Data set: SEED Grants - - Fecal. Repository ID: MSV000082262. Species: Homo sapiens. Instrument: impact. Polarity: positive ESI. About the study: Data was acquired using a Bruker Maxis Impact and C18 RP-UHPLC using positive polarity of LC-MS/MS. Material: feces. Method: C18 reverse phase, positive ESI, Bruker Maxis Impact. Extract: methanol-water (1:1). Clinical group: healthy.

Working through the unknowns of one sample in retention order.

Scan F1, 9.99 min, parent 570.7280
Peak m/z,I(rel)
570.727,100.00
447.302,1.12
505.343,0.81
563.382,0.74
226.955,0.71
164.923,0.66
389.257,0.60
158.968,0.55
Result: Reads as inorganic or metal-containing ion. A better scan would help confirm this. Confidence 0.75.

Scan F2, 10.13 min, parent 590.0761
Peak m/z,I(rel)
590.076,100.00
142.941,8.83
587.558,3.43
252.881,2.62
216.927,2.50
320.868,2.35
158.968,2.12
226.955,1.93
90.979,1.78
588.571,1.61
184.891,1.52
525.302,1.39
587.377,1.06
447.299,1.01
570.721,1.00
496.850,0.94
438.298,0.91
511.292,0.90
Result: Reads as inorganic or metal-containing ion. A better scan would help confirm this. Confidence 0.78.

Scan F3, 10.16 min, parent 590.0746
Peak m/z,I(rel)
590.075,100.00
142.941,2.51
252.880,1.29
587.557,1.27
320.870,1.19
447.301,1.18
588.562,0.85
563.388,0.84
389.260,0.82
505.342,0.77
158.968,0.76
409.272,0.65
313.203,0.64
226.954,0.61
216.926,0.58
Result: Reads as inorganic or metal-containing ion. Confidence 0.80.

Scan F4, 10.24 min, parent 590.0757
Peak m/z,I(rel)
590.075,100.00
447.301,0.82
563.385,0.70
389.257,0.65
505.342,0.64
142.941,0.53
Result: Reads as inorganic or metal-containing ion. A better scan would help confirm this. Confidence 0.78.

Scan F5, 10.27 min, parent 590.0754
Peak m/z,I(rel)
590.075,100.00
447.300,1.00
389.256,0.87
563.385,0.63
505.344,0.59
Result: Reads as inorganic or metal-containing ion. A better scan would help confirm this. Confidence 0.78.

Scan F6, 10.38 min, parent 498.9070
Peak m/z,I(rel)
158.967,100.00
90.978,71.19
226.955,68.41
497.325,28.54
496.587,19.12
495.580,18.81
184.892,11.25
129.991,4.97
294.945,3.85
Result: Likely salt cluster ion: C7H3O10F6Na6+. Confidence 0.96.

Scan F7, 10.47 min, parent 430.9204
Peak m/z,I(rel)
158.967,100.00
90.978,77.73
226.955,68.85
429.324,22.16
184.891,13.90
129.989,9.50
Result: Reads as inorganic or metal-containing ion. A better scan would help confirm this. Confidence 0.71.

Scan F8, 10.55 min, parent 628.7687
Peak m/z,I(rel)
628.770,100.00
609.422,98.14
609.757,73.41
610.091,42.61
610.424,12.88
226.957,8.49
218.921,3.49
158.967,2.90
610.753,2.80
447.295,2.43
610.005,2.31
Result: Reads as inorganic or metal-containing ion. A better scan would help confirm this. Confidence 0.61.

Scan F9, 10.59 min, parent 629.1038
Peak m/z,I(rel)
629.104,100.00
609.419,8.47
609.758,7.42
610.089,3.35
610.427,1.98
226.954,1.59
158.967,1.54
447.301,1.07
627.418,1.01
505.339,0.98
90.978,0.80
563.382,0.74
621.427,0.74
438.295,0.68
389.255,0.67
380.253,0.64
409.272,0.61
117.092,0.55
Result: Reads as inorganic or metal-containing ion. A better scan would help confirm this. Confidence 0.76.

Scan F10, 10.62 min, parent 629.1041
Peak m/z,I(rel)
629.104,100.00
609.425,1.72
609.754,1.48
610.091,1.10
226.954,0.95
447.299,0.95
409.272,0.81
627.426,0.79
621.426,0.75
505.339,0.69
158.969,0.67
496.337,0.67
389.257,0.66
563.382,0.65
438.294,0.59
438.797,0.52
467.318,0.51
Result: Reads as inorganic or metal-containing ion. A better scan would help confirm this. Confidence 0.74.

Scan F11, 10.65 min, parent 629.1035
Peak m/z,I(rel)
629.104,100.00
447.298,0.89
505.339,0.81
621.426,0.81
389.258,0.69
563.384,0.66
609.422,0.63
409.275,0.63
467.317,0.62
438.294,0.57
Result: Reads as inorganic or metal-containing ion. A better scan would help confirm this. Confidence 0.62.

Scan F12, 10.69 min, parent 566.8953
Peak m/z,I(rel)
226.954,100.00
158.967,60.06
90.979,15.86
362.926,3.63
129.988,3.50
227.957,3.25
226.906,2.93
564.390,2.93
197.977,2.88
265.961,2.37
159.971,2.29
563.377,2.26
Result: Reads as inorganic or metal-containing ion. Confidence 0.80.

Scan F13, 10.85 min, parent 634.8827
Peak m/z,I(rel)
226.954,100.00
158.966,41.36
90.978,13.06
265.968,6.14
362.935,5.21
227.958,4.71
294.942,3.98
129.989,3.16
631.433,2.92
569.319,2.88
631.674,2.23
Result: Reads as inorganic or metal-containing ion. Confidence 0.80.

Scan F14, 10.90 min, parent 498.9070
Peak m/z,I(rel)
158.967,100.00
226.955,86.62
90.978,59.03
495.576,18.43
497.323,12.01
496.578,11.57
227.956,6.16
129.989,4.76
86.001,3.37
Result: Likely salt cluster ion: C7H3O10F6Na6+. Confidence 0.96.

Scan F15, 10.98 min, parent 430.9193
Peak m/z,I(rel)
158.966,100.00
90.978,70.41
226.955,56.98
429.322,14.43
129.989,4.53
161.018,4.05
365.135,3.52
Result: Likely salt cluster ion: C6H6O12Na7+. Confidence 0.84.

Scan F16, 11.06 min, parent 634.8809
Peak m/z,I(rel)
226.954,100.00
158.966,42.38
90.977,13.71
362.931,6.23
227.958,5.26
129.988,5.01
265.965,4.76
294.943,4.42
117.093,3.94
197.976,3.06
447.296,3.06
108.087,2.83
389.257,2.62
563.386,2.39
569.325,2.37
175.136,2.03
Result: Reads as inorganic or metal-containing ion. Confidence 0.80.

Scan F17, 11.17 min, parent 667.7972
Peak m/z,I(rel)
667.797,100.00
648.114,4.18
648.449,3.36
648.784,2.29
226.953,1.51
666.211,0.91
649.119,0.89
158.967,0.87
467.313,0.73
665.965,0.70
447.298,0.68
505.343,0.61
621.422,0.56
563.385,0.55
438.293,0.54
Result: Reads as inorganic or metal-containing ion. A better scan would help confirm this. Confidence 0.76.

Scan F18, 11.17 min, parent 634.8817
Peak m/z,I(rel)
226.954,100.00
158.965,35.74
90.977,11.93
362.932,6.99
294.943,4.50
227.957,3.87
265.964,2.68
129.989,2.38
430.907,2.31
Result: Reads as inorganic or metal-containing ion. Confidence 0.80.

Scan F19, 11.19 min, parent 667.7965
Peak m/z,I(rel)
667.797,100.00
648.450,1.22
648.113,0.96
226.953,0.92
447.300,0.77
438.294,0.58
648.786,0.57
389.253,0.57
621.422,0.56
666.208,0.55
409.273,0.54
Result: Reads as inorganic or metal-containing ion. A better scan would help confirm this. Confidence 0.77.

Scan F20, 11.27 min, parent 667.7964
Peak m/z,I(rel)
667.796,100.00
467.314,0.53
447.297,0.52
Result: Reads as inorganic or metal-containing ion. A better scan would help confirm this. Confidence 0.78.

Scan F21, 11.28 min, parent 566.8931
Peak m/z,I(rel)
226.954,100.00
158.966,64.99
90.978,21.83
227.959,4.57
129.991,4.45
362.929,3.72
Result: Reads as inorganic or metal-containing ion. Confidence 0.80.

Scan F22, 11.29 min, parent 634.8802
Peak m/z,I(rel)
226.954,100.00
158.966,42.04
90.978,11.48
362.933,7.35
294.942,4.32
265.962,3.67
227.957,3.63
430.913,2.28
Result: Reads as inorganic or metal-containing ion. Confidence 0.80.

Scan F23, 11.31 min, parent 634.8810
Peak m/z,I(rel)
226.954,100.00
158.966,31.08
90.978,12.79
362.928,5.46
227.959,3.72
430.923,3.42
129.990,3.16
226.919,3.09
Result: Reads as inorganic or metal-containing ion. Confidence 0.80.

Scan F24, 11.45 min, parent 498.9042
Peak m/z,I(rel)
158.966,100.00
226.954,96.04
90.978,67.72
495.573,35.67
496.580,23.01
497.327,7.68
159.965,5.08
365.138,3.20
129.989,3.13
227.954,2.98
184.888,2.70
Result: Likely salt cluster ion: C7H3O10F6Na6+. Confidence 0.96.

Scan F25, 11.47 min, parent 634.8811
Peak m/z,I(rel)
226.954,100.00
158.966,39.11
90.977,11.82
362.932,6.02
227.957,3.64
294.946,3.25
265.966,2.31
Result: Reads as inorganic or metal-containing ion. Confidence 0.80.
